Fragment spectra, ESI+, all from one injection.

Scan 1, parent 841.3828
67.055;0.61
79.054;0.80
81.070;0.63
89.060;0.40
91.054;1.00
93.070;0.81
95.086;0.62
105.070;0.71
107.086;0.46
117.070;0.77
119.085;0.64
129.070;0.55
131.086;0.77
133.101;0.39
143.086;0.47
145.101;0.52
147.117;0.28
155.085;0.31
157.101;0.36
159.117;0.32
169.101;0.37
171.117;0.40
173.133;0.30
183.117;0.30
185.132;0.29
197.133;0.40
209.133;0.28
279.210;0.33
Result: By mass alone: 173.133 C13H17+, 171.117 C13H15+, 169.101 C13H13+, 159.117 C12H15+, 157.101 C12H13+, 155.085 C12H11+, 147.117 C11H15+, 145.101 C11H13+, 143.086 C11H11+, 131.086 C10H11+, 129.070 C10H9+, 119.085 C9H11+, 117.070 C9H9+, 107.086 C8H11+, 105.070 C8H9+, 95.086 C7H11+, 93.070 C7H9+, 91.054 C7H7+, 89.060 C4H9O2+, 81.070 C6H9+, 79.054 C6H7+, 67.055 C5H7+. Often a marker: 91.054 (benzyl or tropylium), 89.060 (polyethylene glycol unit); isomers are possible. No formula scored well. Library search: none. RT 369 s.

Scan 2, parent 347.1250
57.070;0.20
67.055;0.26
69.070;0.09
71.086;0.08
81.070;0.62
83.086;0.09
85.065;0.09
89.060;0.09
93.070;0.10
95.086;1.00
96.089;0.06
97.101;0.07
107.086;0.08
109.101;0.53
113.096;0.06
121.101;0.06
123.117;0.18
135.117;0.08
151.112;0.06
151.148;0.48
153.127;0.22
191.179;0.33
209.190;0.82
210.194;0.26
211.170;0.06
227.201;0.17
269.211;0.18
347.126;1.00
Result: Tentative composition C20H20NaO4+. RT 370 s.
Fragment ions: 347.126: precursor; 151.112: C10H15O+; 135.117: C10H15+; 123.117: C9H15+; 121.101: C9H13+; 113.096: C7H13O+; 109.101: C8H13+; 107.086: C8H11+; 97.101: C7H13+; 95.086: C7H11+; 93.070: C7H9+; 85.065: C5H9O+; 83.086: C6H11+; 81.070: C6H9+; 71.086: C5H11+; 69.070: C5H9+; 67.055: C5H7+; 57.070: C4H9+

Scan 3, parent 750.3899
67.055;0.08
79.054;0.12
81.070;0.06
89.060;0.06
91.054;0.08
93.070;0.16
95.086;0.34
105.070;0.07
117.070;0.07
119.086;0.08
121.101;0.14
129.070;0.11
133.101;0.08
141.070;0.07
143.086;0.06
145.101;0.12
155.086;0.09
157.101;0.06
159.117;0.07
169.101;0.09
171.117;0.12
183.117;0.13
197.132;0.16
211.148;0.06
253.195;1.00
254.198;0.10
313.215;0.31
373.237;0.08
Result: Formula candidates: C35H60NO16+ 0.75. If right, neutral C35H56O16, [M+NH4]+. Assuming C35H60NO16+: fragment formulas: 373.237 C23H33O4+, 313.215 C21H29O2+, 253.195 C19H25+, 211.148 C16H19+, 197.132 C15H17+, 183.117 C14H15+, 171.117 C13H15+, 169.101 C13H13+, 159.117 C12H15+, 157.101 C12H13+, 155.086 C12H11+, 145.101 C11H13+, 143.086 C11H11+, 141.070 C11H9+, 129.070 C10H9+, 121.101 C9H13+, 119.086 C9H11+, 117.070 C9H9+, 105.070 C8H9+, 95.086 C7H11+, 93.070 C7H9+, 91.054 C7H7+, 89.060 C4H9O2+, 81.070 C6H9+, 79.054 C6H7+, 67.055 C5H7+. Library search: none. RT 370 s.

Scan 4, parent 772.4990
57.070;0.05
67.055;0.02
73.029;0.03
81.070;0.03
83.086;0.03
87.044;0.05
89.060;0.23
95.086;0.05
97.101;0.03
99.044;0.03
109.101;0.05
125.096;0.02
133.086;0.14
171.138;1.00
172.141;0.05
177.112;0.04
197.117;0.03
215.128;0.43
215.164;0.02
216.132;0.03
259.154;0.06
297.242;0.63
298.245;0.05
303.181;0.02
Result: By mass alone: 171.138 C10H19O2+, 95.086 C7H11+, 89.060 C4H9O2+. Often a marker: 89.060 (polyethylene glycol unit); isomers are possible. No formula scored well. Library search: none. RT 370 s.

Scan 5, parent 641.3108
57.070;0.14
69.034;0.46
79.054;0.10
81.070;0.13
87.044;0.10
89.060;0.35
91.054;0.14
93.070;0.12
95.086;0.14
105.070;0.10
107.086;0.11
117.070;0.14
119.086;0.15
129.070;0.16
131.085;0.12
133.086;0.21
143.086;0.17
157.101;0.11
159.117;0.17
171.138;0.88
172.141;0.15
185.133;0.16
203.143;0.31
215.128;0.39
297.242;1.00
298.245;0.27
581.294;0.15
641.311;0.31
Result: By mass alone: 171.138 C10H19O2+, 159.117 C12H15+, 157.101 C12H13+, 143.086 C11H11+, 131.085 C10H11+, 129.070 C10H9+, 119.086 C9H11+, 117.070 C9H9+, 107.086 C8H11+, 105.070 C8H9+, 95.086 C7H11+, 93.070 C7H9+, 91.054 C7H7+, 89.060 C4H9O2+, 87.044 C4H7O2+, 81.070 C6H9+, 79.054 C6H7+, 69.034 C4H5O+, 57.070 C4H9+. Often a marker: 89.060 (polyethylene glycol unit); isomers are possible. Formula candidates: C39H45O8+ 0.46. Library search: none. RT 370 s.

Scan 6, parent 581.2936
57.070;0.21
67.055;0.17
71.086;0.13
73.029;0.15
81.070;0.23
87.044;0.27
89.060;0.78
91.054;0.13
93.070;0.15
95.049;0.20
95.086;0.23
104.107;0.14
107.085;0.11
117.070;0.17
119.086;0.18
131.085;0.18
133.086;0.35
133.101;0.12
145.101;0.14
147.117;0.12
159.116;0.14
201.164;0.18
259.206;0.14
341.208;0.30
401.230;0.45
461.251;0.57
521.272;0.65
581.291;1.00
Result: Tentative composition C28H46NaO11+. This ion alone may not settle the call. RT 371 s.
Fragment ions: 581.291: precursor; 521.272: C26H42NaO9+ (loss of C2H4O2); 461.251: C24H38NaO7+; 401.230: C22H34NaO5+; 341.208: C20H30NaO3+; 259.206: C18H27O+; 201.164: C15H21+; 159.116: C12H15+; 147.117: C11H15+; 145.101: C11H13+; 131.085: C10H11+; 119.086: C9H11+; 117.070: C9H9+; 107.085: C8H11+; 95.086: C7H11+; 95.049: C6H7O+; 93.070: C7H9+; 91.054: C7H7+; 89.060: C4H9O2+; 87.044: C4H7O2+; 81.070: C6H9+; 73.029: C3H5O2+; 71.086: C5H11+; 67.055: C5H7+; 57.070: C4H9+

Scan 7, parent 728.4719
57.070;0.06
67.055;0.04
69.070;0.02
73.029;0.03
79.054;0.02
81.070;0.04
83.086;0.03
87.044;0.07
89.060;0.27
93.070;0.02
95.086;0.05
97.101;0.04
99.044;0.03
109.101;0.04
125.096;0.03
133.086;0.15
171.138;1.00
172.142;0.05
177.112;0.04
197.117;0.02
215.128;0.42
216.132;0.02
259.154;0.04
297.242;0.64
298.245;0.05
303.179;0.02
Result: By mass alone: 171.138 C10H19O2+, 89.060 C4H9O2+, 87.044 C4H7O2+, 57.070 C4H9+. Often a marker: 89.060 (polyethylene glycol unit); isomers are possible. Formula candidates: C42H66NO9+ 0.49; C35H71NO12P+ 0.12. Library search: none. RT 371 s.

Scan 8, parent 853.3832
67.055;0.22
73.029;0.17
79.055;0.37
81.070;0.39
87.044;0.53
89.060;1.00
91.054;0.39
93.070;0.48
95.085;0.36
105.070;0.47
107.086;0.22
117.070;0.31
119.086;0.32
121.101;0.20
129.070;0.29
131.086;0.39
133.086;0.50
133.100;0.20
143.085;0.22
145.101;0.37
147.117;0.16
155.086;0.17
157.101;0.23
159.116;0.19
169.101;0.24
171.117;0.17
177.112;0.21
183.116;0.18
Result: By mass alone: 171.117 C13H15+, 169.101 C13H13+, 159.116 C12H15+, 157.101 C12H13+, 155.086 C12H11+, 147.117 C11H15+, 145.101 C11H13+, 143.085 C11H11+, 131.086 C10H11+, 129.070 C10H9+, 121.101 C9H13+, 119.086 C9H11+, 117.070 C9H9+, 107.086 C8H11+, 105.070 C8H9+, 95.085 C7H11+, 93.070 C7H9+, 91.054 C7H7+, 89.060 C4H9O2+, 87.044 C4H7O2+, 81.070 C6H9+, 79.055 C6H7+, 73.029 C3H5O2+, 67.055 C5H7+. Often a marker: 91.054 (benzyl or tropylium), 89.060 (polyethylene glycol unit); isomers are possible. No formula scored well. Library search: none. RT 371 s.

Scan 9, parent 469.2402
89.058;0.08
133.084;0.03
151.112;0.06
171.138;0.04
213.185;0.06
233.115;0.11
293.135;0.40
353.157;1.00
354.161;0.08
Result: Likely formula C22H38O9 ([M+Na]+, ion C22H38NaO9+). RT 371 s.
Fragment ions: 353.157: C16H26NaO7+; 293.135: C14H22NaO5+; 233.115: C12H18NaO3+; 213.185: C13H25O2+; 151.112: C10H15O+

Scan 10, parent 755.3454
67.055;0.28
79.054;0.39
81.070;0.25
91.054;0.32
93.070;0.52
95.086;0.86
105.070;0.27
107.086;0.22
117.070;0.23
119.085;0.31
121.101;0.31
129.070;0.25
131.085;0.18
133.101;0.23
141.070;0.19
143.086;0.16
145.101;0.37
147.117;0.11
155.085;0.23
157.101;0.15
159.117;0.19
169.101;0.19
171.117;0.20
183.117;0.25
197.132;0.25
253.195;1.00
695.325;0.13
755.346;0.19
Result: Neutral losses: C2H4O2 to 695.325. By mass alone: 171.117 C13H15+, 169.101 C13H13+, 159.117 C12H15+, 157.101 C12H13+, 155.085 C12H11+, 147.117 C11H15+, 145.101 C11H13+, 143.086 C11H11+, 141.070 C11H9+, 131.085 C10H11+, 129.070 C10H9+, 121.101 C9H13+, 119.085 C9H11+, 117.070 C9H9+, 107.086 C8H11+, 105.070 C8H9+, 95.086 C7H11+, 93.070 C7H9+, 91.054 C7H7+, 81.070 C6H9+, 79.054 C6H7+, 67.055 C5H7+. Often a marker: 91.054 (benzyl or tropylium); isomers are possible. Formula candidates: C37H55O16+ 0.19. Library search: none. RT 371 s.

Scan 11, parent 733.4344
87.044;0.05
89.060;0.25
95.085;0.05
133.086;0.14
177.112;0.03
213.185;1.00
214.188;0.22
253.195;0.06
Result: By mass alone: 89.060 C4H9O2+. Often a marker: 89.060 (polyethylene glycol unit); isomers are possible. Formula candidates: C37H65O14+ 0.09. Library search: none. RT 372 s.

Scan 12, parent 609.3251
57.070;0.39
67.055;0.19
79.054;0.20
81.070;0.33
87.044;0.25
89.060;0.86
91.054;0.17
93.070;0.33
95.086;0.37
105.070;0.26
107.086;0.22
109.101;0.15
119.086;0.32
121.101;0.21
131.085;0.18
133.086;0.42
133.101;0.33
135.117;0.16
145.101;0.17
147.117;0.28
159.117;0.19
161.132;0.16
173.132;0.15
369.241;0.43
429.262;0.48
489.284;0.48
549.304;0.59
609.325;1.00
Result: Neutral losses: C2H4O2 to 549.304, C6H12O6 to 429.262. By mass alone: 173.132 C13H17+, 161.132 C12H17+, 159.117 C12H15+, 147.117 C11H15+, 145.101 C11H13+, 135.117 C10H15+, 131.085 C10H11+, 121.101 C9H13+, 119.086 C9H11+, 109.101 C8H13+, 107.086 C8H11+, 105.070 C8H9+, 95.086 C7H11+, 93.070 C7H9+, 91.054 C7H7+, 89.060 C4H9O2+, 87.044 C4H7O2+, 81.070 C6H9+, 79.054 C6H7+, 67.055 C5H7+, 57.070 C4H9+. Often a marker: 91.054 (benzyl or tropylium), 89.060 (polyethylene glycol unit); isomers are possible. Formula candidates: C32H49O11+ 0.19; C30H50NaO11+ 0.12. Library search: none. RT 372 s.

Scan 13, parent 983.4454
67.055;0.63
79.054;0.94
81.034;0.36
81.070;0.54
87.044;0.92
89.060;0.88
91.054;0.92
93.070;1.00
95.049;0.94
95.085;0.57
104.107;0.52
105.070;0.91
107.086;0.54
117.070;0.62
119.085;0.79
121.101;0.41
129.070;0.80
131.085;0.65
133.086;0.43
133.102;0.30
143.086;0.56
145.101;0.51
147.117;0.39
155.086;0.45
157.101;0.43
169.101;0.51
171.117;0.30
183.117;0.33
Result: By mass alone: 171.117 C13H15+, 169.101 C13H13+, 157.101 C12H13+, 155.086 C12H11+, 147.117 C11H15+, 145.101 C11H13+, 143.086 C11H11+, 131.085 C10H11+, 129.070 C10H9+, 121.101 C9H13+, 119.085 C9H11+, 117.070 C9H9+, 107.086 C8H11+, 105.070 C8H9+, 104.107 C5H14NO+, 95.085 C7H11+, 95.049 C6H7O+, 93.070 C7H9+, 91.054 C7H7+, 89.060 C4H9O2+, 87.044 C4H7O2+, 81.070 C6H9+, 81.034 C5H5O+, 79.054 C6H7+, 67.055 C5H7+. Often a marker: 104.107 (choline), 91.054 (benzyl or tropylium), 89.060 (polyethylene glycol unit); isomers are possible. No formula scored well. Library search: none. RT 372 s.

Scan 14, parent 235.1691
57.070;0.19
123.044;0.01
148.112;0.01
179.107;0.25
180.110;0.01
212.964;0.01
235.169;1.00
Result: [M+H]+ of C15H22O2, probably 3,5-Ditert-butyl-4-hydroxybenzaldehyde, CC(C)(C)c1cc(C=O)cc(C(C)(C)C)c1O. RT 373 s.
Fragment ions: 235.169: precursor; 179.107: C11H15O2+ (piece *c1cc(C=O)cc(C(C)(C)C)c1O); 123.044: C7H7O2+; 57.070: C4H9+ (piece *C(C)(C)C)
Candidates for C15H22O2 [M+H]+, with the chance of each: 3,5-Ditert-butyl-4-hydroxybenzaldehyde, CC(C)(C)c1cc(C=O)cc(C(C)(C)C)c1O (0.88); 3,5-Di-tert-butylsalicylaldehyde, CC(C)(C)c1cc(C=O)c(O)c(C(C)(C)C)c1 (0.06); something else (0.06)

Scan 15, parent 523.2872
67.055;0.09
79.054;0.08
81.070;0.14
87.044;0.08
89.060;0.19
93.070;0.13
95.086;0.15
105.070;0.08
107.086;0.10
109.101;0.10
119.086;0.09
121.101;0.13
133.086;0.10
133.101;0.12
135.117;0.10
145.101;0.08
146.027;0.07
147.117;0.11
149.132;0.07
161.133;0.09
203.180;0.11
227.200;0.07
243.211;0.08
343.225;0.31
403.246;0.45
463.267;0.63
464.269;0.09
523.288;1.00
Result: Likely formula C26H44O9 ([M+Na]+, ion C26H44NaO9+). RT 373 s.
Fragment ions: 523.288: precursor; 463.267: C24H40NaO7+ (loss of C2H4O2); 403.246: C22H36NaO5+; 343.225: C20H32NaO3+; 243.211: C18H27+; 227.200: C14H27O2+; 203.180: C15H23+; 161.133: C12H17+; 149.132: C11H17+; 147.117: C11H15+; 145.101: C11H13+; 135.117: C10H15+; 121.101: C9H13+; 119.086: C9H11+; 109.101: C8H13+; 107.086: C8H11+; 105.070: C8H9+; 95.086: C7H11+; 93.070: C7H9+; 89.060: C4H9O2+; 87.044: C4H7O2+; 81.070: C6H9+; 79.054: C6H7+; 67.055: C5H7+

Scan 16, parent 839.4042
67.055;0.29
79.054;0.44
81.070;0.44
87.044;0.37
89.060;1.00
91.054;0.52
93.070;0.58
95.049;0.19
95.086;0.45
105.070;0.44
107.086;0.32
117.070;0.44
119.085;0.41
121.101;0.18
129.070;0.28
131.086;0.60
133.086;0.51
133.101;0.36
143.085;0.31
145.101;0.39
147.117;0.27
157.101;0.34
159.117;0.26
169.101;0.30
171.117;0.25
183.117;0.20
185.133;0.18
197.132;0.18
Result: By mass alone: 171.117 C13H15+, 169.101 C13H13+, 159.117 C12H15+, 157.101 C12H13+, 147.117 C11H15+, 145.101 C11H13+, 143.085 C11H11+, 131.086 C10H11+, 129.070 C10H9+, 121.101 C9H13+, 119.085 C9H11+, 117.070 C9H9+, 107.086 C8H11+, 105.070 C8H9+, 95.086 C7H11+, 95.049 C6H7O+, 93.070 C7H9+, 91.054 C7H7+, 89.060 C4H9O2+, 87.044 C4H7O2+, 81.070 C6H9+, 79.054 C6H7+, 67.055 C5H7+. Often a marker: 91.054 (benzyl or tropylium), 89.060 (polyethylene glycol unit); isomers are possible. No formula scored well. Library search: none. RT 373 s.

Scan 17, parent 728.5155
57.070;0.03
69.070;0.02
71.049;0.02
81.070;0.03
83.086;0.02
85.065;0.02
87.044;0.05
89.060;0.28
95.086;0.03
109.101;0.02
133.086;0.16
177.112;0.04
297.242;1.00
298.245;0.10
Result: Likely formula C36H70O13 ([M+NH4]+, ion C36H74NO13+). RT 374 s.
Fragment ions: 297.242: C18H33O3+; 89.060: C4H9O2+; 87.044: C4H7O2+
Candidates for C36H70O13 [M+NH4]+, with the chance of each: O=CCCCCCCCCCCCCCCC(=O)OCCOCCOCCOCCOCCOCCOCCOCCOCCOCCO (in silico) (0.08); O=C(O)CCCCCCCCCCCCCCCCC(=O)OCCOCCOCCOCCOCCOCCOCCOCCOCCO (in silico) (0.03); something else (0.89)

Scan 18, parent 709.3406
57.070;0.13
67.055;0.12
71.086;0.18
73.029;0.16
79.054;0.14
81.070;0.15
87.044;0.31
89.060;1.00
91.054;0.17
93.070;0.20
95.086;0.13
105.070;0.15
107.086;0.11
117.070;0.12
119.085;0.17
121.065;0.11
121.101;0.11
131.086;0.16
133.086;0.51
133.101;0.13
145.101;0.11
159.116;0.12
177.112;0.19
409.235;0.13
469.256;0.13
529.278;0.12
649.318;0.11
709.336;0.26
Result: Neutral losses: C6H12O6 to 529.278. By mass alone: 159.116 C12H15+, 145.101 C11H13+, 131.086 C10H11+, 121.101 C9H13+, 121.065 C8H9O+, 119.085 C9H11+, 117.070 C9H9+, 107.086 C8H11+, 105.070 C8H9+, 95.086 C7H11+, 93.070 C7H9+, 91.054 C7H7+, 89.060 C4H9O2+, 87.044 C4H7O2+, 81.070 C6H9+, 79.054 C6H7+, 73.029 C3H5O2+, 71.086 C5H11+, 67.055 C5H7+, 57.070 C4H9+. Often a marker: 91.054 (benzyl or tropylium), 89.060 (polyethylene glycol unit); isomers are possible. Formula candidates: C29H58O17P+ 0.24; C34H54NaO14+ 0.10. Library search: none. RT 375 s.

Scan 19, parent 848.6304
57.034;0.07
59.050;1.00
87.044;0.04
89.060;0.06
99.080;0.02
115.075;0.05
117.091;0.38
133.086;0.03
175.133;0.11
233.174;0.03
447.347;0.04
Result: [M+NH4]+ of C42H86O15, probably CC(O)COC(C)COC(C)COC(C)COC(C)COC(C)COC(C)COC(C)COC(C)COC(C)COC(C)COC(C)COC(C)COC(C)CO. RT 376 s.
Fragment ions: 175.133: C9H19O3+; 117.091: C6H13O2+; 115.075: C6H11O2+; 89.060: C4H9O2+ (piece *COC(C)CO); 59.050: C3H7O+; 57.034: C3H5O+
Candidates for C42H86O15 [M+NH4]+, with the chance of each: CC(O)COC(C)COC(C)COC(C)COC(C)COC(C)COC(C)COC(C)COC(C)COC(C)COC(C)COC(C)COC(C)COC(C)CO (0.78); something else (0.22)

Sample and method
Species: Homo sapiens
Mass spectrometer: Q Exactive
Study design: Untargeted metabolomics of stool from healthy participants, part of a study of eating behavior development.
Extract: ethanol-water (9:1)
Clinical group: healthy
Material: stool
Method: C18 RP-UHPLC, Q Exactive, positive mode
Study: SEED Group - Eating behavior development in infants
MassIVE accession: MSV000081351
